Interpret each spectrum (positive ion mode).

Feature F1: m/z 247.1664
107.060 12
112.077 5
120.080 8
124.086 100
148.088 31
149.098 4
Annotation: Best ion formula, uncertain: C12H19N6+. This ion alone may not settle the call. Estimated probability 0.60. Observed at 8.8 min.
Fragment ions: m/z 107.060 C6H7N2+ | m/z 124.086 C6H10N3+

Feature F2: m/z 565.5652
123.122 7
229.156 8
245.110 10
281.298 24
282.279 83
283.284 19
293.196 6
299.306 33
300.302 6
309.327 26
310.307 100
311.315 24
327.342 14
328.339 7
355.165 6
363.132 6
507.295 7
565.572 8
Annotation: Composition C36H73N2O2+; not identified further. A better scan would help confirm this. Observed at 8.9 min.

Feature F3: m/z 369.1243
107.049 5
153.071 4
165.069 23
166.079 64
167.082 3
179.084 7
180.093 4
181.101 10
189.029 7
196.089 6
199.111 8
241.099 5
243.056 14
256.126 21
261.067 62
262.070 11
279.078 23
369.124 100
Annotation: C21H22O4P+; most likely C21H21O4P as [M+H]+. No structure assigned. Likely class: Organic phosphoric acids and derivatives. Estimated probability 0.99. Observed at 9.0 min.
Candidates for C21H21O4P [M+H]+, with the chance of each: 21% Tri-o-tolyl phosphate, Cc1ccccc1OP(=O)(Oc1ccccc1C)Oc1ccccc1C | 15% Tris(4-methylphenyl) phosphate, Cc1ccc(OP(=O)(Oc2ccc(C)cc2)Oc2ccc(C)cc2)cc1 | 11% Tri-m-Tolyl Phosphate, Cc1cccc(OP(=O)(Oc2cccc(C)c2)Oc2cccc(C)c2)c1 | 3% Cc1ccc(OP(=O)(Oc2cccc(C)c2)Oc2cccc(C)c2)cc1 | 50% not listed
Fragment ions: m/z 107.049 C7H7O+ | m/z 166.079 C13H10+• | m/z 181.101 C14H13+ | m/z 199.111 C14H15O+ | m/z 256.126 C20H16+• | m/z 261.067 C14H14O3P+ | m/z 279.078 C14H16O4P+ | m/z 369.124 precursor

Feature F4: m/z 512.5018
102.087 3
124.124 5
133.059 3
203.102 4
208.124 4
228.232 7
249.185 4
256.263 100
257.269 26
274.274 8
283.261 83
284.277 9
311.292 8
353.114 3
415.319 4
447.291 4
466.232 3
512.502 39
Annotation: Best ion formula, uncertain: C32H66NO3+. A better scan would help confirm this. Observed at 9.3 min.

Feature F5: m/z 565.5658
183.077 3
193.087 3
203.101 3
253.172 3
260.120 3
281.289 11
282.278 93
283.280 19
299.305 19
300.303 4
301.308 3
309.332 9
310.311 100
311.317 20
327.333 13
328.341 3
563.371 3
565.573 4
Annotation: [M+H]+ of C36H72N2O2; probably N-[2-(hexadecanoylamino)ethyl]octadecanamide, CCCCCCCCCCCCCCCCCC(=O)NCCNC(=O)CCCCCCCCCCCCCCC or a near isomer. Likely class: Fatty Acyls. A better scan would help confirm this. Estimated probability 0.74. Observed at 9.4 min.
Candidates for C36H72N2O2 [M+H]+, with the chance of each: 74% N-[2-(hexadecanoylamino)ethyl]octadecanamide, CCCCCCCCCCCCCCCCCC(=O)NCCNC(=O)CCCCCCCCCCCCCCC | 26% not listed
Fragment ions: m/z 282.278 C18H36NO+ | m/z 299.305 C18H39N2O+ | m/z 310.311 C20H40NO+ | m/z 565.573 precursor

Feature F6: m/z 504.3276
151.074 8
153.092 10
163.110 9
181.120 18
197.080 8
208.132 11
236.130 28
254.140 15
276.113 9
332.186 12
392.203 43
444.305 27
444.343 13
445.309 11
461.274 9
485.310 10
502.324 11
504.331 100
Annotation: Best ion formula, uncertain: C27H47NNaO6+. A better scan would help confirm this. Estimated probability 0.76. Observed at 9.5 min.
Fragment ions: m/z 151.074 C7H12NaO2+ | m/z 163.110 C9H16NaO+ | m/z 181.120 C9H18NaO2+ | m/z 197.080 C10H13O4+ | m/z 208.132 C10H19NNaO2+ | m/z 254.140 C13H20NO4+ | m/z 392.203 C19H31NNaO6+ | m/z 461.274 C24H40NNaO6+• | m/z 504.331 precursor

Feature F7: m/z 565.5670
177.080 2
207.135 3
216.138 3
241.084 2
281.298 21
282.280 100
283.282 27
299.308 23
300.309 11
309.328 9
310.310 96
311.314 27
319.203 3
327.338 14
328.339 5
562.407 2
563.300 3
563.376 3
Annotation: [M+H]+ of C36H72N2O2; probably N-[2-(hexadecanoylamino)ethyl]octadecanamide, CCCCCCCCCCCCCCCCCC(=O)NCCNC(=O)CCCCCCCCCCCCCCC or a near isomer. A better scan would help confirm this. Estimated probability 0.73. Observed at 9.5 min.
Candidates for C36H72N2O2 [M+H]+, with the chance of each: 73% N-[2-(hexadecanoylamino)ethyl]octadecanamide, CCCCCCCCCCCCCCCCCC(=O)NCCNC(=O)CCCCCCCCCCCCCCC | 27% not listed
Fragment ions: m/z 282.280 C18H36NO+ | m/z 309.328 C20H41N2+ | m/z 310.310 C20H40NO+ | m/z 327.338 C20H43N2O+

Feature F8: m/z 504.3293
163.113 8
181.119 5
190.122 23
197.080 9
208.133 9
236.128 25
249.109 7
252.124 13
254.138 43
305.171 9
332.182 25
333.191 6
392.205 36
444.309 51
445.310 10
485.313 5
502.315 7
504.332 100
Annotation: Best ion formula, uncertain: C27H47NNaO6+. Estimated probability 0.61. Observed at 9.6 min.
Fragment ions: m/z 190.122 C12H16NO+ | m/z 197.080 C10H13O4+ | m/z 208.133 C12H18NO2+ | m/z 236.128 C13H18NO3+ | m/z 252.124 C13H18NO4+ | m/z 254.138 C13H20NO4+ | m/z 333.191 C17H28NNaO4+• | m/z 392.205 C19H31NNaO6+ | m/z 444.309 C25H43NNaO4+ | m/z 504.332 precursor

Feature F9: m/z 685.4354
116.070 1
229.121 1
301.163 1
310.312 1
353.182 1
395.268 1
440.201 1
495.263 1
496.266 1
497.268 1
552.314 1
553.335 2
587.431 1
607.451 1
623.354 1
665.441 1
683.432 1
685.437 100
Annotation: Best ion formula, uncertain: C42H63NaO4P+. This ion alone may not settle the call. Observed at 9.7 min.

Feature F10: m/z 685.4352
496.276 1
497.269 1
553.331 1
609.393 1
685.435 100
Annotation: Best ion formula, uncertain: C42H63NaO4P+. This ion alone may not settle the call. Observed at 9.7 min.

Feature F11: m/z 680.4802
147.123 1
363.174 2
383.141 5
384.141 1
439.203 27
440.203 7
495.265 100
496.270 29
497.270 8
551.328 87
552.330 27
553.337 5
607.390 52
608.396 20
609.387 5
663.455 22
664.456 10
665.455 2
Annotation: Likely Tris(2,4-di-tert-butylphenyl)phosphate, CC(C)(C)c1ccc(OP(=O)(Oc2ccc(C(C)(C)C)cc2C(C)(C)C)Oc2ccc(C(C)(C)C)cc2C(C)(C)C)c(C(C)(C)C)c1 (C42H63O4P, [M+NH4]+). Likely class: Organic phosphoric acids and derivatives. Estimated probability 0.80. Observed at 9.7 min.
Candidates for C42H63O4P [M+NH4]+, with the chance of each: 80% Tris(2,4-di-tert-butylphenyl)phosphate, CC(C)(C)c1ccc(OP(=O)(Oc2ccc(C(C)(C)C)cc2C(C)(C)C)Oc2ccc(C(C)(C)C)cc2C(C)(C)C)c(C(C)(C)C)c1 | 20% not listed
Fragment ions: m/z 383.141 C22H24O4P+ | m/z 439.203 C26H32O4P+ | m/z 495.265 C30H40O4P+ | m/z 551.328 C34H48O4P+ | m/z 607.390 C38H56O4P+ | m/z 663.455 C42H64O4P+

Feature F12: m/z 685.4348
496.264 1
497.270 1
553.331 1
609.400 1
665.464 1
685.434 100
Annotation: Best ion formula, uncertain: C42H63NaO4P+. This ion alone may not settle the call. Observed at 9.7 min.

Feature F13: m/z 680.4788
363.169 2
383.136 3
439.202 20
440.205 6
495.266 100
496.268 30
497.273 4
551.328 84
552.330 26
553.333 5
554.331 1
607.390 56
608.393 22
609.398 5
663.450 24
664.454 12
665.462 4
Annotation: Likely Tris(2,4-di-tert-butylphenyl)phosphate, CC(C)(C)c1ccc(OP(=O)(Oc2ccc(C(C)(C)C)cc2C(C)(C)C)Oc2ccc(C(C)(C)C)cc2C(C)(C)C)c(C(C)(C)C)c1 (C42H63O4P, [M+NH4]+). Likely class: Organic phosphoric acids and derivatives. Estimated probability 0.80. Observed at 9.8 min.
Candidates for C42H63O4P [M+NH4]+, with the chance of each: 80% Tris(2,4-di-tert-butylphenyl)phosphate, CC(C)(C)c1ccc(OP(=O)(Oc2ccc(C(C)(C)C)cc2C(C)(C)C)Oc2ccc(C(C)(C)C)cc2C(C)(C)C)c(C(C)(C)C)c1 | 20% not listed
Fragment ions: m/z 439.202 C26H32O4P+ | m/z 495.266 C30H40O4P+ | m/z 551.328 C34H48O4P+ | m/z 607.390 C38H56O4P+

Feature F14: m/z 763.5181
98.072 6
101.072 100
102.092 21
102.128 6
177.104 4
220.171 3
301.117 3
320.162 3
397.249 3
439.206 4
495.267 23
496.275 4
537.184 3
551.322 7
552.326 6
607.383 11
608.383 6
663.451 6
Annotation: Fragments with one fitting formula: 102.128 C6H16N+, 102.092 C5H12NO+, 101.072 C4H9N2O+. Observed at 9.8 min.

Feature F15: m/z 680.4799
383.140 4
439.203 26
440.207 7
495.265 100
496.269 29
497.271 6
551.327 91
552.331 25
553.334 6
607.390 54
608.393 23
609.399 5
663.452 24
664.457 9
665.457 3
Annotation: Likely Tris(2,4-di-tert-butylphenyl)phosphate, CC(C)(C)c1ccc(OP(=O)(Oc2ccc(C(C)(C)C)cc2C(C)(C)C)Oc2ccc(C(C)(C)C)cc2C(C)(C)C)c(C(C)(C)C)c1 (C42H63O4P, [M+NH4]+). Likely class: Organic phosphoric acids and derivatives. Estimated probability 0.80. Observed at 9.8 min.
Candidates for C42H63O4P [M+NH4]+, with the chance of each: 80% Tris(2,4-di-tert-butylphenyl)phosphate, CC(C)(C)c1ccc(OP(=O)(Oc2ccc(C(C)(C)C)cc2C(C)(C)C)Oc2ccc(C(C)(C)C)cc2C(C)(C)C)c(C(C)(C)C)c1 | 20% not listed
Fragment ions: m/z 439.203 C26H32O4P+ | m/z 495.265 C30H40O4P+ | m/z 551.327 C34H48O4P+ | m/z 607.390 C38H56O4P+ | m/z 663.452 C42H64O4P+

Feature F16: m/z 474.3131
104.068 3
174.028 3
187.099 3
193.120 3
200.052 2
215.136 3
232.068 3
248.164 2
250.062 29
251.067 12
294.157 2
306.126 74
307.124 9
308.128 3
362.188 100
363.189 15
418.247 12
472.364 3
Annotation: C28H45NO3P+; most likely C28H44NO3P as [M+H]+. No structure assigned. A better scan would help confirm this. Estimated probability 0.72. Observed at 9.9 min.
Candidates for C28H44NO3P [M+H]+, with the chance of each: 11% CC(C)(C)c1ccc(OP(N)(=O)Oc2ccc(C(C)(C)C)cc2C(C)(C)C)c(C(C)(C)C)c1 (in silico) | 89% not listed
Fragment ions: m/z 250.062 C12H13NO3P+ | m/z 306.126 C16H21NO3P+ | m/z 362.188 C20H29NO3P+

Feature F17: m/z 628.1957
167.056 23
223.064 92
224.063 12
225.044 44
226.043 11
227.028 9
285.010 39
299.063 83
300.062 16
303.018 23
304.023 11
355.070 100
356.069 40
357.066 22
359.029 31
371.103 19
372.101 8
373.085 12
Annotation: Likely siloxane background ion. Estimated probability 0.95. Observed at 10.1 min.

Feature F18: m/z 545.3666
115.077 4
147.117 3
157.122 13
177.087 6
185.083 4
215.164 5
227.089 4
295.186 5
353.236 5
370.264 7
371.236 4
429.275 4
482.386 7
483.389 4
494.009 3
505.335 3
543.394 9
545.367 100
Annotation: Best ion formula, uncertain: C27H54NaO9+. This ion alone may not settle the call. Observed at 10.2 min.

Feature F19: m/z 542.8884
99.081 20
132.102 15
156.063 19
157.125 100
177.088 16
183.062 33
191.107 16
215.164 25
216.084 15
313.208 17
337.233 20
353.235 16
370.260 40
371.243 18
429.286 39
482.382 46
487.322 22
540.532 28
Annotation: Fragments with one fitting formula: 132.102 C6H14NO2+, 99.081 C6H11O+. Observed at 10.2 min.

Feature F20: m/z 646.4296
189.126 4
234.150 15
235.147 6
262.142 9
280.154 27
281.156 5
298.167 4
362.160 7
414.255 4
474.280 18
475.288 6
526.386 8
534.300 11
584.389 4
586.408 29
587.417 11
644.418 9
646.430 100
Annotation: C35H61NNaO8+; most likely C35H61NO8 as [M+Na]+. No structure assigned. A better scan would help confirm this. Estimated probability 0.74. Observed at 10.2 min.
Fragment ions: m/z 189.126 C11H18NaO+ | m/z 234.150 C14H20NO2+ | m/z 262.142 C13H21NNaO3+ | m/z 280.154 C15H22NO4+ | m/z 526.386 C31H53NNaO4+ | m/z 586.408 C33H57NNaO6+ | m/z 646.430 precursor

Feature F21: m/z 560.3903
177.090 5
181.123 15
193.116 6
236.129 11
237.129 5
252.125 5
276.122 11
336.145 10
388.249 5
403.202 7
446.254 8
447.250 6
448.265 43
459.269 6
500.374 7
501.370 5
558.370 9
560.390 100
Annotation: Best ion formula, uncertain: C31H55NNaO6+. A better scan would help confirm this. Observed at 10.2 min.

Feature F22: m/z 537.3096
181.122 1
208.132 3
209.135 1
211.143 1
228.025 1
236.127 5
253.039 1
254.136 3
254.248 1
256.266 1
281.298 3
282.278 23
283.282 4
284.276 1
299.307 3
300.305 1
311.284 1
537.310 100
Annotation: Best ion formula, uncertain: C31H47NaO4P+. This ion alone may not settle the call. Observed at 10.3 min.

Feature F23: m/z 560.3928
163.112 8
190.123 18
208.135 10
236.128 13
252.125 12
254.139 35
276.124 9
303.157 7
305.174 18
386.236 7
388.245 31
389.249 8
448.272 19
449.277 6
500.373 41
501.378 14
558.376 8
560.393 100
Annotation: C31H55NNaO6+; most likely C31H55NO6 as [M+Na]+. No structure assigned. Estimated probability 0.83. Observed at 10.3 min.
Fragment ions: m/z 163.112 C11H15O+ | m/z 190.123 C12H16NO+ | m/z 236.128 C13H18NO3+ | m/z 254.139 C13H20NO4+ | m/z 276.124 C15H18NO4+ | m/z 303.157 C16H24NaO4+ | m/z 388.245 C21H35NNaO4+ | m/z 560.393 precursor

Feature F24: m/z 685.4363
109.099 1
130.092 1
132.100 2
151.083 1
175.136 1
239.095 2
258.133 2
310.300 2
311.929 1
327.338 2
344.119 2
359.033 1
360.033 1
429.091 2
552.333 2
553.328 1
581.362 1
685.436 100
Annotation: Best ion formula, uncertain: C42H63NaO4P+. This ion alone may not settle the call. Observed at 10.3 min.

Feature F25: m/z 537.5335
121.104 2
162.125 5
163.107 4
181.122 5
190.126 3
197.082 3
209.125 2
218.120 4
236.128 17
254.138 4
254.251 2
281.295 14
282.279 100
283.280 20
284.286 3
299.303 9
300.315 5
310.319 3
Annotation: [M+H]+ of C34H68N2O2; a weak lead is N-[2-(hexadecanoylamino)ethyl]hexadecanamide, CCCCCCCCCCCCCCCC(=O)NCCNC(=O)CCCCCCCCCCCCCCC or something close to it. A better scan would help confirm this. Estimated probability 0.65. Observed at 10.4 min.
Candidates for C34H68N2O2 [M+H]+, with the chance of each: 65% N-[2-(hexadecanoylamino)ethyl]hexadecanamide, CCCCCCCCCCCCCCCC(=O)NCCNC(=O)CCCCCCCCCCCCCCC | 35% not listed
Fragment ions: m/z 181.122 C11H17O2+ | m/z 281.295 C18H37N2+ | m/z 282.279 C18H36NO+

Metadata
Organism or sample type: Staphylococcus aureus
Instrument: maXis
Sample metadata: method: C18 reversed phase, maXis Q-TOF, ESI positive; material: culture XAD16 extract; medium: BHI with XAD16; setting: anaerobic; treatment: monoculture; strain: JE2; extract: methanol-water (4:1)
Project: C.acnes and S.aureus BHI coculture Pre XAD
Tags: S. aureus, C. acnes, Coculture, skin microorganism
